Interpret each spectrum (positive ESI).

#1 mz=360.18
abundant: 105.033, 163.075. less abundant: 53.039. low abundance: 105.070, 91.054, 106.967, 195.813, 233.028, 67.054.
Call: Fragments with one fitting formula: 105.070 C8H9+, 91.054 C7H7+, 53.039 C4H5+. No formula scored well. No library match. Eluted at 221 s.

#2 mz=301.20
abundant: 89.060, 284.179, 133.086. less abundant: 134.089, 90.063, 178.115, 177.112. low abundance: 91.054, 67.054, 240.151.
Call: Fragments with one fitting formula: 133.086 C6H13O3+, 91.054 C7H7+, 89.060 C4H9O2+, 67.054 C5H7+. No formula scored well. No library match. Eluted at 268 s.

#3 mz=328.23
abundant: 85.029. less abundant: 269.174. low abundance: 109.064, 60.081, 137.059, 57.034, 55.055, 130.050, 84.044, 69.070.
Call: Fragments with one fitting formula: 109.064 C7H9O+, 85.029 C4H5O2+, 60.081 C3H10N+, 57.034 C3H5O+. No formula scored well. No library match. Eluted at 270 s.

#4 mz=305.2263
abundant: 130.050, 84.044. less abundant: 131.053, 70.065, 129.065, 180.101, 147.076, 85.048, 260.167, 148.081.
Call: Fragments with one fitting formula: 84.044 C4H6NO+, 70.065 C4H8N+. No formula scored well. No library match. Eluted at 267 s.

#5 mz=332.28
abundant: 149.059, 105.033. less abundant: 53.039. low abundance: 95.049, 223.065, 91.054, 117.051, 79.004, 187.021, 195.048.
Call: Fragments with one fitting formula: 95.049 C6H7O+, 53.039 C4H5+. No formula scored well. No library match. Eluted at 217 s.

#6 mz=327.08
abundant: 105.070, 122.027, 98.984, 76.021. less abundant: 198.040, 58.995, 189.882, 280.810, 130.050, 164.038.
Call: Fragments with one fitting formula: 130.050 C5H8NO3+, 105.070 C8H9+. No formula scored well. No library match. Eluted at 232 s.

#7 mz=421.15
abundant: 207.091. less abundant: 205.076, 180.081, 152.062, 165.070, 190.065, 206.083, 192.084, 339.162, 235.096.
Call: Fragments with one fitting formula: 165.070 C13H9+. No formula scored well. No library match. Eluted at 220 s.

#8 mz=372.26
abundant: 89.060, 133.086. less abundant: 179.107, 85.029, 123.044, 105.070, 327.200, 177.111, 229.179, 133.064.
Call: Fragments with one fitting formula: 133.086 C6H13O3+, 123.044 C7H7O2+, 105.070 C8H9+, 89.060 C4H9O2+, 85.029 C4H5O2+. No formula scored well. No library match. Eluted at 265 s.

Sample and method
Organism: Homo sapiens
Acquired on: Q Exactive
Preparation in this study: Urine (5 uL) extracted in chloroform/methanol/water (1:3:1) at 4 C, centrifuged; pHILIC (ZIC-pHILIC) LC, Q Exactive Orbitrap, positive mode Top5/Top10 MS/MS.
Sample metadata: extract: chloroform/methanol/water (1:3:1); clinical group: resistant hypertension patients; smoking: NonSmoker; material: urine; method: pHILIC, Q Exactive, positive mode MS/MS
Data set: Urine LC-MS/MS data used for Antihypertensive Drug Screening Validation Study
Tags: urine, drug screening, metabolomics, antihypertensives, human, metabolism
